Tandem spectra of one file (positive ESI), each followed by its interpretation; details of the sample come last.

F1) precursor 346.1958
strong (>30%): 201.123 [C9H17N2O3+] 327.075
medium (5-30%): 110.071 [C5H8N3+] 114.067 [C4H8N3O+] 118.089 132.097 141.105 142.090 143.120 152.061 153.066 [C7H9N2O2+] 156.079 156.102 [C8H14NO2+] 166.087 [C9H12NO2+] 169.103 183.108 184.097 [C9H14NO3+] 186.080 187.107 [C8H15N2O3+] 202.127 212.091 [C10H14NO4+] 215.024 229.108 [C11H17O5+] 233.037 234.043 247.125 251.046 328.079
ID: Best ion formula, uncertain: C15H28N3O6+. A better scan would help confirm this. (p = 0.76). RT = 150 s.
Structure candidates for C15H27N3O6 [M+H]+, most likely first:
  Leu-Asp-Val, CC(C)CC(N)C(=O)NC(CC(=O)O)C(=O)NC(C(=O)O)C(C)C, p=0.15
  Val-Asp-Ile, CCC(C)C(NC(=O)C(CC(=O)O)NC(=O)C(N)C(C)C)C(=O)O, p=0.06
  Val-Asp-Leu, CC(C)CC(NC(=O)C(CC(=O)O)NC(=O)C(N)C(C)C)C(=O)O, p=0.04
  none of these, p=0.75

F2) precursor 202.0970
strong (>30%): 117.057 130.066 [C9H8N+ (loss of C2H4N2O)] 132.081 [C9H10N+ (loss of C2H2N2O)] 202.098 [C11H12N3O+ (precursor)]
medium (5-30%): 103.056 105.070 [C8H9+ (loss of C3H3N3O)] 115.054 [C9H7+ (loss of C2H5N3O)] 116.055 118.061 120.078 131.073 133.083 157.070 159.085 174.101 [C10H12N3+ (loss of CO)] 175.123 187.047 187.070
weak (<5%): 109.064 [C7H9O+ (loss of C4H3N3)] 114.066 [C4H8N3O+ (loss of C7H4)] 118.017 129.099 138.060 147.078 147.095 176.980 186.066 [C10H8N3O+ (loss of CH4)] 190.018
ID: Ion formula C11H12N3O+; adduct and structure open. A better scan would help confirm this. (p = 0.98). RT = 149 s

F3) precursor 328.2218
strong (>30%): 152.062 153.069 [C12H9+] 229.154 [C11H21N2O3+ (loss of C5H9NO)] 233.036 251.047
medium (5-30%): 110.071 [C5H8N3+] 112.041 136.074 [C8H10NO+] 168.054 169.065 [C12H9O+] 169.135 171.081 [C12H11O+] 183.122 183.149 [C10H19N2O+] 184.062 185.160 195.151 197.126 [C10H17N2O2+] 215.026 215.142 [C15H19O+] 216.030 227.091 228.093 229.104 230.160 234.036 289.114 299.090
ID: Best ion formula, uncertain: C16H30N3O4+. (p = 0.64). RT = 148 s.
Structure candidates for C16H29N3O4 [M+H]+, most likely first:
  Diprotin B, CC(C)CC(NC(=O)C1CCCN1C(=O)C(N)C(C)C)C(=O)O, p=0.18
  CCC(C)C(NC(=O)C1CCCN1C(=O)C(N)C(C)C)C(=O)O, p=0.08
  none of these, p=0.74

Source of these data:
Source given for the study: animalia
Instrument: maXis
Preparation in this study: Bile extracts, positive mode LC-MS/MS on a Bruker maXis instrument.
Method: positive mode LC-MS/MS, maXis
Material: bile
Title: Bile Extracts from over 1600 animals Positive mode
